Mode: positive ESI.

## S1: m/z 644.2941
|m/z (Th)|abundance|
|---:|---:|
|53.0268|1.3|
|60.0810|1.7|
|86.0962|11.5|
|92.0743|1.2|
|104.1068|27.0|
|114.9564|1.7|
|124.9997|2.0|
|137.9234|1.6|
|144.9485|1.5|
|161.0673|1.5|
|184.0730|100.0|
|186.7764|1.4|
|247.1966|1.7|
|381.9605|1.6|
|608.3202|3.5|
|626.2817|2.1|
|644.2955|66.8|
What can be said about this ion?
Fragments with one fitting formula: 104.1068 C5H14NO+, 86.0962 C5H12N+. Formula: undetermined. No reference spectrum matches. RT = 691 s

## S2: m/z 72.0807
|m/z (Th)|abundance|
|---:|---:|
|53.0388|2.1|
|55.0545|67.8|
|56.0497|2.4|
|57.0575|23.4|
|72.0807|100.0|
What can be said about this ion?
Likely formula C4H9N ([M+H]+, ion C4H10N+). Estimated probability 0.92. RT = 693 s.
Possible structures (probability): Pyrrolidine, C1CCNC1 as [M+H]+, p=38%; 1-amino-2-methylpropan-2-ol, CC(C)(O)CN as [M+H-H2O]+, p=5%; other, p=57%
Peak assignments: 55.0545 C4H7+ (loss of NH3); 72.0807 C4H10N+ precursor

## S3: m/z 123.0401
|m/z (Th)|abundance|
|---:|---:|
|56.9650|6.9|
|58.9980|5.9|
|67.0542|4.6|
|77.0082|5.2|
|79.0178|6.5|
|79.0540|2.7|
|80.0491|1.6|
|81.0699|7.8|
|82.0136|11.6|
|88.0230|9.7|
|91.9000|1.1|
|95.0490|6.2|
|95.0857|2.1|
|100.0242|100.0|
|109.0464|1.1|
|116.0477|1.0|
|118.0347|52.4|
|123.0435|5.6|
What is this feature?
Probably not a sample metabolite as such: magnesium adduct ion, MgC4H7N2O+. Estimated probability 0.92. RT = 693 s

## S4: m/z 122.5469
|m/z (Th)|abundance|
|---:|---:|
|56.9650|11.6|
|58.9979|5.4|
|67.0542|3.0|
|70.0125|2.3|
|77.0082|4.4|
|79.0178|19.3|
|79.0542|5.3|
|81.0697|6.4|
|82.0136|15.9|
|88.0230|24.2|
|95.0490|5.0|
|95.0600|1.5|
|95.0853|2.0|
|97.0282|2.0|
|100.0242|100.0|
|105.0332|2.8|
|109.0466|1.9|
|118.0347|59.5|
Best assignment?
Formula: undetermined. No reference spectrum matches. RT = 696 s

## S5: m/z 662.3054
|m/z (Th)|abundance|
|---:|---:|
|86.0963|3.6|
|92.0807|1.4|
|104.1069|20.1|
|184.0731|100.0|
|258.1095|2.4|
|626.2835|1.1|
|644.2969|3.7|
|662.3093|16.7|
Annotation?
Fragments with one fitting formula: 104.1069 C5H14NO+. Tentative formulas, best first: C36H44N3O9+ (95% of fragment height); C32H50NNaO10P+ (95% of fragment height). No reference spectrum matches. RT = 696 s

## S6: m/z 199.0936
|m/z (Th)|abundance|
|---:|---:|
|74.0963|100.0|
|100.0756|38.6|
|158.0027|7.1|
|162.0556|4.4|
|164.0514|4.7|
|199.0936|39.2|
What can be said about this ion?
Ion formula probably C8H16NaO4+. Another ion of the same compound would help confirm this. Much of the strong signal is not assigned to this ion. RT = 698 s

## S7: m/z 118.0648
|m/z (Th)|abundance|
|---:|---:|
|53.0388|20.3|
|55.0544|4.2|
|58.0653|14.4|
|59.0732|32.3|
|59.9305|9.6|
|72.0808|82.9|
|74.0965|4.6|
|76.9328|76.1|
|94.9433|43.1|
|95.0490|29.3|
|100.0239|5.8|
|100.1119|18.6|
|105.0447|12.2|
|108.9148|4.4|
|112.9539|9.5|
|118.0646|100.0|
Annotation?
Ion formula C8H8N+; adduct and structure open. RT = 699 s

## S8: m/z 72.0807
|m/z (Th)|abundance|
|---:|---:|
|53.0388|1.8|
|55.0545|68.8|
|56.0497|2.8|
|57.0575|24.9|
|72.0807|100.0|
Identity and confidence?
Likely formula C4H9N ([M+H]+, ion C4H10N+). Estimated probability 0.92. RT = 699 s.
Possible structures (probability): Pyrrolidine, C1CCNC1 as [M+H]+, p=38%; 1-amino-2-methylpropan-2-ol, CC(C)(O)CN as [M+H-H2O]+, p=5%; other, p=57%
Peak assignments: 55.0545 C4H7+ (loss of NH3); 56.0497 C3H6N+ (loss of CH4); 72.0807 C4H10N+ precursor

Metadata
Source: Homo sapiens
Material: serum
Method: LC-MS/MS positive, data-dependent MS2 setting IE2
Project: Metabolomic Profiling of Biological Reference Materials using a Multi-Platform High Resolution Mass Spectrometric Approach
